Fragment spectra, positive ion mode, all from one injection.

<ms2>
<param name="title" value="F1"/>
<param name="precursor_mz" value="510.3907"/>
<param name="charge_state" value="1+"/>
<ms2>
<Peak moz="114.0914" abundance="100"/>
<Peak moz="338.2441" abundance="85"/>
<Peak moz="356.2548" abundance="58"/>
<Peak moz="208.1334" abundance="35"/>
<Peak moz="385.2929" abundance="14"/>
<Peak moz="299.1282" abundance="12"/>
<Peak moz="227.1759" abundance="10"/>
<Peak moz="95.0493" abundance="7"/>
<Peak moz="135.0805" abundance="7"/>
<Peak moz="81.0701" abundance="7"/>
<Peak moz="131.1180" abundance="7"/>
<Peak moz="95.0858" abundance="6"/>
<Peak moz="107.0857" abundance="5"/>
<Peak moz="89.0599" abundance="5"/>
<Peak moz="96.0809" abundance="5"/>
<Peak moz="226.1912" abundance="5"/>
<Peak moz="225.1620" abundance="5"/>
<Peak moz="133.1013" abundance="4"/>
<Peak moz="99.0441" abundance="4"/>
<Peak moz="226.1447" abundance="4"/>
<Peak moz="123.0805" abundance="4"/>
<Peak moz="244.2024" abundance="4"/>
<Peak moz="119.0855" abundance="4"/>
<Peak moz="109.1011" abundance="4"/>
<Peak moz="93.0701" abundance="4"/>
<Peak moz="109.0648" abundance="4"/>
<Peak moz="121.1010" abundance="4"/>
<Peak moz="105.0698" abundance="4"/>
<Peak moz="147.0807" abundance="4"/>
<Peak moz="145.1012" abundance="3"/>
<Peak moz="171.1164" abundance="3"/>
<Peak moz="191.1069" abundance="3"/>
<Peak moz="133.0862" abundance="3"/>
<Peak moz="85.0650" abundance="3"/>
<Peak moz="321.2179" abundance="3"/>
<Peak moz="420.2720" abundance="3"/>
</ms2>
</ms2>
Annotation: Low-mass fragments fit 135.0805 C9H11O+, 114.0914 C6H12NO+, 95.0493 C6H7O+. Tentative formulas, best first: C28H52N3O5+ (score 0.50, explains 90%). If right, neutral C28H51N3O5, [M+H]+. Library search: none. tR 8.8 min.

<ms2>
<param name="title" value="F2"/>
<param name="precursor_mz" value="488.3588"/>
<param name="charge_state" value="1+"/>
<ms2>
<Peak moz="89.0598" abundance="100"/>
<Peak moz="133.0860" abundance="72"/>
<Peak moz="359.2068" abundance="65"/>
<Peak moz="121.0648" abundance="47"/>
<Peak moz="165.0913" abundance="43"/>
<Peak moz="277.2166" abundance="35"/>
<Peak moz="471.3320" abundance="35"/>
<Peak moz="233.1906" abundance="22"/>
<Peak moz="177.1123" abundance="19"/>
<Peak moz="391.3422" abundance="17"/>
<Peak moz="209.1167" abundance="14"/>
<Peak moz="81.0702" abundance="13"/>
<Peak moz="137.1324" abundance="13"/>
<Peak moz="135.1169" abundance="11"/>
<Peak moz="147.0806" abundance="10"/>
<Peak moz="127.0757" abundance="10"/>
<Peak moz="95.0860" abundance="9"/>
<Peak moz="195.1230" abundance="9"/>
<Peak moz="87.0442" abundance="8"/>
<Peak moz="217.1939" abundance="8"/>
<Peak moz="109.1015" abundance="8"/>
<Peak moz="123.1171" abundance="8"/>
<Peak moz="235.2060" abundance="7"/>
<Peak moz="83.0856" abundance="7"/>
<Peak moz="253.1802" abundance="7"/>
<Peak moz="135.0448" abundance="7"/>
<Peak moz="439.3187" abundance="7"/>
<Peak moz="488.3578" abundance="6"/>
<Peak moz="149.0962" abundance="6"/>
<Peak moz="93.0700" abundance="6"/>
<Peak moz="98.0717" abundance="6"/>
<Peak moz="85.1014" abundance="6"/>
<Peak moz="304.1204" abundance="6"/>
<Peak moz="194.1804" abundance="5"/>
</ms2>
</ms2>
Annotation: Losses from the precursor: NH3 to 471.3320. Likely CC(C)(C)CC(C)(C)c1ccc(OCCOCCOCCOCCOCCOCCO)cc1 (C26H46O7, [M+NH4]+). Likely class: Benzene and substituted derivatives. Confidence 0.75. tR 12.0 min.
Candidates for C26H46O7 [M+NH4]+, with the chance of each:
75% CC(C)(C)CC(C)(C)c1ccc(OCCOCCOCCOCCOCCOCCO)cc1
25% not listed

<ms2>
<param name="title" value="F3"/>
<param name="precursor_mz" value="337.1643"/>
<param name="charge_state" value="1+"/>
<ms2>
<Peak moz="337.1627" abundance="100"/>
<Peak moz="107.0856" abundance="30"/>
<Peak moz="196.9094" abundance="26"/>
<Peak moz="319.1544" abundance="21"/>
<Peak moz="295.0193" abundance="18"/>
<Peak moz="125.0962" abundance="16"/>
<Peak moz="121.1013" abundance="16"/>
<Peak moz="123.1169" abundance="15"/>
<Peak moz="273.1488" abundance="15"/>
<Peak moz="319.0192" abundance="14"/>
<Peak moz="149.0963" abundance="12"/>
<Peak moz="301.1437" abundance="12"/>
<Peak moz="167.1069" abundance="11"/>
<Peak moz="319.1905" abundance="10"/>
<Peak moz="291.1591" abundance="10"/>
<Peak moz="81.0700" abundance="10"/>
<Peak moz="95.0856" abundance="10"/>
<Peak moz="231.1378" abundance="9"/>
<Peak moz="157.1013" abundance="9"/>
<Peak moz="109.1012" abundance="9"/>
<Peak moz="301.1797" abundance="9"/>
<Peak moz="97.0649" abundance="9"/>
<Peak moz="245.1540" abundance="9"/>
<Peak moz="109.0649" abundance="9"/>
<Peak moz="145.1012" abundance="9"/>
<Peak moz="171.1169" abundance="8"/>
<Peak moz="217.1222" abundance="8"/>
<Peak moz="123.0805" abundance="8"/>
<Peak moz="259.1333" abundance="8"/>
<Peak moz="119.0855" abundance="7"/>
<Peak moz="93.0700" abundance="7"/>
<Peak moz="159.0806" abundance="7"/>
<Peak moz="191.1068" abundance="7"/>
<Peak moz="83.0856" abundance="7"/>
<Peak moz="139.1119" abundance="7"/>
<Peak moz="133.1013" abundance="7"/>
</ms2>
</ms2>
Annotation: Losses from the precursor: H2O to 319.1544, 2 H2O to 301.1437, CH2O2 to 291.1591, CH2O2 + H2O to 273.1488. Low-mass fragments fit 125.0962 C8H13O+, 121.1013 C9H13+, 107.0856 C8H11+. No confident formula. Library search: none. tR 6.5 min.

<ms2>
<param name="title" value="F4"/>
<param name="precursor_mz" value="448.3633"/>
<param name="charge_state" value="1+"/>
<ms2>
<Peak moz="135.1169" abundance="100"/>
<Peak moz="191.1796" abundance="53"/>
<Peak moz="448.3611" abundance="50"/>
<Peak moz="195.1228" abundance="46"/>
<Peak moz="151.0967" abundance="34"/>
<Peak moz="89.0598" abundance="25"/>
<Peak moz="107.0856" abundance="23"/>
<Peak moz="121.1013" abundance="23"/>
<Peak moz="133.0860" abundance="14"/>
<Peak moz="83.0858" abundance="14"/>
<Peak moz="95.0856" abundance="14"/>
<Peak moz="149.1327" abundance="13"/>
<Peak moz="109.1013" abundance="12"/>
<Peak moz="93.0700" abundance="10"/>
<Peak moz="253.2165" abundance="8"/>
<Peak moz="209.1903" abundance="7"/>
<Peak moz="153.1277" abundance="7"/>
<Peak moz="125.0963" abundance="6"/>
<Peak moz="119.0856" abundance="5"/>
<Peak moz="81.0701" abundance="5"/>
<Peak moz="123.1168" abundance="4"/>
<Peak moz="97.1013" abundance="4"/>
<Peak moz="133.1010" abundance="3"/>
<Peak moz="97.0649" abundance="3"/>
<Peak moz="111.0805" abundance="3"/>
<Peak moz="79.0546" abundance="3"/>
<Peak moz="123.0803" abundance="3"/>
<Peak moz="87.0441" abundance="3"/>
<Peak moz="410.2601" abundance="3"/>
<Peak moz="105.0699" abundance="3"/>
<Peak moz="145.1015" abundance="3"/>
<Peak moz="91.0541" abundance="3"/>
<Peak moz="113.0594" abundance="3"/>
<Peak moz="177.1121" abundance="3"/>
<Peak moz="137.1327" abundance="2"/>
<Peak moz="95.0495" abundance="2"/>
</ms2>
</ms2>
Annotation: Likely formula C24H46O6 ([M+NH4]+, ion C24H50NO6+). Confidence 0.85. tR 9.8 min.

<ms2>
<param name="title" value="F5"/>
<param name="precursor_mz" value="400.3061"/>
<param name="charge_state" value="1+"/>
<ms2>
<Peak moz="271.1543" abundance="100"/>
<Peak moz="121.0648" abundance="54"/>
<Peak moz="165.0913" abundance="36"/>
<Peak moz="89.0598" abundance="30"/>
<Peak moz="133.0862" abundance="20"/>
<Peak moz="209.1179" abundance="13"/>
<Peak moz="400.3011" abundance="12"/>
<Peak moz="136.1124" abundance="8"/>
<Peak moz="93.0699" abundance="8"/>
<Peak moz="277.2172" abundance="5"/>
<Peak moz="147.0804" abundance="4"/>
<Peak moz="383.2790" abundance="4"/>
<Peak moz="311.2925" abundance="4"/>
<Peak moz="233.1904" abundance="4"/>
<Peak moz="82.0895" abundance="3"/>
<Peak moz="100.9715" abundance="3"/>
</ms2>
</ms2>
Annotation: Likely Triton X-45(n=4), CC(C)(C)CC(C)(C)c1ccc(OCCOCCOCCOCCO)cc1 (C22H38O5, [M+NH4]+). Likely class: Benzene and substituted derivatives. Confidence 0.78. tR 12.5 min.
Candidates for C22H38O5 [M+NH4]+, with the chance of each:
78% Triton X-45(n=4), CC(C)(C)CC(C)(C)c1ccc(OCCOCCOCCOCCO)cc1
22% not listed

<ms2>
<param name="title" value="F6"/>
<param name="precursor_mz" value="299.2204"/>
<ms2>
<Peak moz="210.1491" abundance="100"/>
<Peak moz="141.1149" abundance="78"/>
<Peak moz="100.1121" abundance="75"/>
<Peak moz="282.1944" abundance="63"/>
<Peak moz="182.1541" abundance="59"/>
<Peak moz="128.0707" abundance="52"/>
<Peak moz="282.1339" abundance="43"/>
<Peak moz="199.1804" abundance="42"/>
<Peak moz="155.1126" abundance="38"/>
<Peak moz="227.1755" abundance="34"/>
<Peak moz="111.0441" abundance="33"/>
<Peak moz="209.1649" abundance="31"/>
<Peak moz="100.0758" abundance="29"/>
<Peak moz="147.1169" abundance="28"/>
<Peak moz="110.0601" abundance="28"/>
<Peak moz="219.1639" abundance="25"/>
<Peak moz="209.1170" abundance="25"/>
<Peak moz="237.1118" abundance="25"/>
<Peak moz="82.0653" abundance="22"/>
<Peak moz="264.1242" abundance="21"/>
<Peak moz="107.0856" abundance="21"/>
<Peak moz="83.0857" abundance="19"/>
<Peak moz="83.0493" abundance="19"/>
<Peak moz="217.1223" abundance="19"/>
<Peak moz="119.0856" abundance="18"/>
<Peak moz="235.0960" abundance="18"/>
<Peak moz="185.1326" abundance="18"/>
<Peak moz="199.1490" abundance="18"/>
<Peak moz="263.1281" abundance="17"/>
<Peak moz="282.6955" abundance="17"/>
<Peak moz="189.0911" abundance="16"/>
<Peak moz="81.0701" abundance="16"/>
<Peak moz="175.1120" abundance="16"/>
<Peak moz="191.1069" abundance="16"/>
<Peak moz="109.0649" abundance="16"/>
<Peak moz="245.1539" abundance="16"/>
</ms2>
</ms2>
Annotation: Losses from the precursor: NH3 to 282.1944. Low-mass fragments fit 111.0441 C6H7O2+, 100.1121 C6H14N+, 82.0653 C5H8N+. No confident formula. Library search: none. tR 4.5 min.

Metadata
Source given for the study: environmental samples
Instrument: Q Exactive
Study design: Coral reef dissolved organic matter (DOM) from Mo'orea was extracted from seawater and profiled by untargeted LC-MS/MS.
Material: seawater DOM (PPL extract)
Method: Q Exactive LC-MS/MS, PPL extract
Setting: coral reef, Mo'orea
Study: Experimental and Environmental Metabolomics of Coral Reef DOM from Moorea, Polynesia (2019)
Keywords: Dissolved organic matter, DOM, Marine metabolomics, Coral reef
